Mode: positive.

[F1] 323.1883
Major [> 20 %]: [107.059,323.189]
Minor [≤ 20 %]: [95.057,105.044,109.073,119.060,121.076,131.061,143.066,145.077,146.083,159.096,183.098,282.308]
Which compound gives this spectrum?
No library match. No confident formula. Low-mass fragments fit 119.060 C7H7N2+. tR 386 s.

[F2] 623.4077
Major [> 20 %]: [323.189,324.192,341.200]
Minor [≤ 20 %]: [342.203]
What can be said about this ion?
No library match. Formula candidates: C37H55N2O6+ (96% of fragment height). tR 387 s.

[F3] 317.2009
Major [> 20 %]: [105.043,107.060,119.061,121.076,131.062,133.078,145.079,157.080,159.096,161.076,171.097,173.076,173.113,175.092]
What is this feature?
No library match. No confident formula. Low-mass fragments fit 119.061 C7H7N2+. tR 387 s.

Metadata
Source: Sarcophyton glaucum
Mass spectrometer: maXis
Strain: S. glaucum clade D
Latitude and longitude as deposited: 7.26 N, 134.52 E
Setting: Short Drop-Off, outer slope
Method: C18 reverse phase, ESI positive, maXis
Material: soft coral crude extract
Extract: dichloromethane-methanol (1:1)
Dataset: Sarcophyton coral samples from Palau
